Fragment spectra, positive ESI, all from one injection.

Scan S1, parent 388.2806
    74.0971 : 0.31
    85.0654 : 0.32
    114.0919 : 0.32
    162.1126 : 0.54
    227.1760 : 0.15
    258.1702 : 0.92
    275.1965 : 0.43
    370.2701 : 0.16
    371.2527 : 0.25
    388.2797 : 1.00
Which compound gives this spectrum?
Precursor loses H2O to 370.2701. Small ions: 114.0919 C6H12NO+, 85.0654 C5H9O+, 74.0971 C4H12N+. No formula scored well. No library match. Elutes at 130 s.

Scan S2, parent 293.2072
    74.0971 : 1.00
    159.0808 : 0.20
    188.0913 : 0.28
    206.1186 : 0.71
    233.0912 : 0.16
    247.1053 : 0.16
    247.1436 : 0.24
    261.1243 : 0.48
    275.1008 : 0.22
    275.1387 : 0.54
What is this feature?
Small ions: 74.0971 C4H12N+. No formula scored well. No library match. Elutes at 128 s.

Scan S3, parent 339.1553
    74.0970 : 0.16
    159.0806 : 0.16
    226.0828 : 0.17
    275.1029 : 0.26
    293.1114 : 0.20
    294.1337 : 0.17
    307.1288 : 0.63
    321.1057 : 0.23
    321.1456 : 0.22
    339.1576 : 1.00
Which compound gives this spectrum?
Precursor loses H2O to 321.1456, CH3NO to 294.1337. Ion formula probably C16H23N2O6+. This ion alone may not settle the call. Estimated probability 0.79. Elutes at 127 s.

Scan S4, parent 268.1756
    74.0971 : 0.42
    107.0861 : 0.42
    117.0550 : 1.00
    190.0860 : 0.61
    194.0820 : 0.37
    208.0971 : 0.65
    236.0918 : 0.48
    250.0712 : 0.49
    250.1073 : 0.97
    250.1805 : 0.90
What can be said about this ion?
Ion formula probably C11H26NO6+. This spectrum alone may not be enough to confirm it. Elutes at 126 s.

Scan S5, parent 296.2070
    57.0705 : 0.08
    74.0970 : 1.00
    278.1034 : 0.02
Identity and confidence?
Small ions: 74.0970 C4H12N+, 57.0705 C4H9+. Formula candidates: C13H30NO6+, score 0.82. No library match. Elutes at 126 s.

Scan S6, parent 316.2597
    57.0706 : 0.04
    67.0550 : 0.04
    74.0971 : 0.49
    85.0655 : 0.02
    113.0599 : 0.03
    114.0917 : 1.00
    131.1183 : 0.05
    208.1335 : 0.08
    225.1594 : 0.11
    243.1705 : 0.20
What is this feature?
Small ions: 131.1183 C6H15N2O+, 114.0917 C6H12NO+, 74.0971 C4H12N+. Formula candidates: C16H34N3O3+, score 0.83. The first would be C16H33N3O3 as [M+H]+. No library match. Elutes at 126 s.

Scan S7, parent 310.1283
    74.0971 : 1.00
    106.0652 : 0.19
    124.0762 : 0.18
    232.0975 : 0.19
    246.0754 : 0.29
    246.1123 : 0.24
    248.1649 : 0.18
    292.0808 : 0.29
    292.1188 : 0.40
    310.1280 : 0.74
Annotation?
Precursor loses H2O to 292.1188, CH2O2 + H2O to 246.1123. Ion formula probably C15H20NO6+. Estimated probability 0.81. Elutes at 131 s.

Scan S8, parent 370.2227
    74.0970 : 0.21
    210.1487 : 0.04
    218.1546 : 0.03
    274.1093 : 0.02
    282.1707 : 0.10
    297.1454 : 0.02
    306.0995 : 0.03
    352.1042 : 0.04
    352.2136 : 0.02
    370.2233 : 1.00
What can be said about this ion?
Precursor loses H2O to 352.2136. Ion formula probably C19H32NO6+. Estimated probability 0.57. Elutes at 126 s.

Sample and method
Source given for the study: environmental samples
MS platform: Q Exactive HF
Preparation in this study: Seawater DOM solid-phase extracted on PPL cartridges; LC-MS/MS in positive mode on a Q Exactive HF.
Run details: method: LC-MS/MS positive mode, Q Exactive HF; setting: ocean cast 43; material: seawater dissolved organic matter; extract: PPL solid-phase extraction
Study: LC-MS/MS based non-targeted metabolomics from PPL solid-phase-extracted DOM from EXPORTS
Keywords: DOM, LC-MS/MS
MassIVE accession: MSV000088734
